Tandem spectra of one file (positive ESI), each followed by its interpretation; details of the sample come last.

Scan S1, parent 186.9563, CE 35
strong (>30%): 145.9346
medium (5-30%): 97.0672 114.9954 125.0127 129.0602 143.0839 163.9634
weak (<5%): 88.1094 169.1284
Reads as inorganic or metal-containing ion. A better scan would help confirm this. Confidence 0.78. RT = 618 s

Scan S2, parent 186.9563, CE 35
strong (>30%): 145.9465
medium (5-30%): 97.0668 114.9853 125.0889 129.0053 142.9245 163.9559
Reads as inorganic or metal-containing ion. A better scan would help confirm this. Confidence 0.78. RT = 620 s

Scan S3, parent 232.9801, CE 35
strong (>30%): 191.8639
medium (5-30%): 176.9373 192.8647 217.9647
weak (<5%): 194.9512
Reads as inorganic or metal-containing ion. A better scan would help confirm this. Confidence 0.78. RT = 622 s

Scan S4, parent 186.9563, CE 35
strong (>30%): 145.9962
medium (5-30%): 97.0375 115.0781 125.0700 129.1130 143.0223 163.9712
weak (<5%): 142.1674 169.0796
Reads as inorganic or metal-containing ion. A better scan would help confirm this. Confidence 0.78. RT = 623 s

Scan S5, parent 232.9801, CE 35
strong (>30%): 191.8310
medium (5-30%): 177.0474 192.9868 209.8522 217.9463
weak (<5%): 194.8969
Reads as inorganic or metal-containing ion. A better scan would help confirm this. Confidence 0.78. RT = 625 s

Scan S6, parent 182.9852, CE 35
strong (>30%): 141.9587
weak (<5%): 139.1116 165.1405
Reads as inorganic or metal-containing ion. Confidence 0.65. RT = 625 s

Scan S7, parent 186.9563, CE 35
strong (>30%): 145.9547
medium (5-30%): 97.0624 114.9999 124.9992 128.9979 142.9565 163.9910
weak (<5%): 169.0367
Reads as inorganic or metal-containing ion. A better scan would help confirm this. Confidence 0.78. RT = 626 s

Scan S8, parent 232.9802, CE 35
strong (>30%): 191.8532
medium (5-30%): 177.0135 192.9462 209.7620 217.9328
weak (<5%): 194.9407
Reads as inorganic or metal-containing ion. Confidence 0.80. RT = 627 s

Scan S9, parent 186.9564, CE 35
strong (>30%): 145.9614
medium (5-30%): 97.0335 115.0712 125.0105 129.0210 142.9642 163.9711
Reads as inorganic or metal-containing ion. Confidence 0.80. RT = 628 s

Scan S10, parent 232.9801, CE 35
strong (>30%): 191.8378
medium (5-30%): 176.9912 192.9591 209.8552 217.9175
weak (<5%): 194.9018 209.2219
Reads as inorganic or metal-containing ion. A better scan would help confirm this. Confidence 0.78. RT = 630 s

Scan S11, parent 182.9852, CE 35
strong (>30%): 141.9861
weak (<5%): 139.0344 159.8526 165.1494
Reads as inorganic or metal-containing ion. Confidence 0.65. RT = 630 s

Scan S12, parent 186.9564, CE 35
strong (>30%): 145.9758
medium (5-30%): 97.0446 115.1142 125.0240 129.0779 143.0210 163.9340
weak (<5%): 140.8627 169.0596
Reads as inorganic or metal-containing ion. A better scan would help confirm this. Confidence 0.78. RT = 631 s

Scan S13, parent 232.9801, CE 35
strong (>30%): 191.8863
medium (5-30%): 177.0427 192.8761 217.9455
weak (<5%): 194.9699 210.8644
Reads as inorganic or metal-containing ion. A better scan would help confirm this. Confidence 0.78. RT = 632 s

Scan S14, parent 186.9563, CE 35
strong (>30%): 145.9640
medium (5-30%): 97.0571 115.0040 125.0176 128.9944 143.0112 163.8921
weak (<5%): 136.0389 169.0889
Reads as inorganic or metal-containing ion. A better scan would help confirm this. Confidence 0.78. RT = 633 s

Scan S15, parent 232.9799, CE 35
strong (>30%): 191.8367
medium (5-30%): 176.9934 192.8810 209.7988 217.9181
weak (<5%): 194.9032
Reads as inorganic or metal-containing ion. Confidence 0.80. RT = 635 s

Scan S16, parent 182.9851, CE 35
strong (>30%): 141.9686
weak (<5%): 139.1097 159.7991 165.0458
Reads as inorganic or metal-containing ion. Confidence 0.65. RT = 635 s

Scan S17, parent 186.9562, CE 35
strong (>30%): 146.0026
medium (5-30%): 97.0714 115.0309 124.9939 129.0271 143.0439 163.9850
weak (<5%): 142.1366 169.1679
Reads as inorganic or metal-containing ion. A better scan would help confirm this. Confidence 0.78. RT = 636 s

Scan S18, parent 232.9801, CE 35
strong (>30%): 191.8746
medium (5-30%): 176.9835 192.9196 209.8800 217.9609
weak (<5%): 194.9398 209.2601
Reads as inorganic or metal-containing ion. Confidence 0.65. RT = 637 s

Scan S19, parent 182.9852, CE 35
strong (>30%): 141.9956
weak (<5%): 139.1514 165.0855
Reads as inorganic or metal-containing ion. A better scan would help confirm this. Confidence 0.78. RT = 638 s

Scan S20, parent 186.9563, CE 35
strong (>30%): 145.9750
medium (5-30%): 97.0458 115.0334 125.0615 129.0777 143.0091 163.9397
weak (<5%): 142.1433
Reads as inorganic or metal-containing ion. A better scan would help confirm this. Confidence 0.78. RT = 638 s

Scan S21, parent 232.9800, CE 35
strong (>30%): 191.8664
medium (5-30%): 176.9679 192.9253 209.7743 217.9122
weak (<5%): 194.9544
Reads as inorganic or metal-containing ion. Confidence 0.80. RT = 640 s

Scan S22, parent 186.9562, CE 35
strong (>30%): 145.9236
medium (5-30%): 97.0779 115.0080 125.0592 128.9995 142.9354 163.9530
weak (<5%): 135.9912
Reads as inorganic or metal-containing ion. A better scan would help confirm this. Confidence 0.78. RT = 640 s

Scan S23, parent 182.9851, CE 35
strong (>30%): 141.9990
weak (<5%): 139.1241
Reads as inorganic or metal-containing ion. A better scan would help confirm this. Confidence 0.78. RT = 641 s

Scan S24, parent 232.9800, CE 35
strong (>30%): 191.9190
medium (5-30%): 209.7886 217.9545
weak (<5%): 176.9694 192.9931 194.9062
Reads as inorganic or metal-containing ion. Confidence 0.65. RT = 642 s

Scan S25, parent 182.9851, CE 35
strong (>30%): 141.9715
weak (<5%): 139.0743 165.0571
Reads as inorganic or metal-containing ion. A better scan would help confirm this. Confidence 0.78. RT = 643 s

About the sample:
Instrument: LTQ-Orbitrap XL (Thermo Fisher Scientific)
This injection: a blank or control run
Data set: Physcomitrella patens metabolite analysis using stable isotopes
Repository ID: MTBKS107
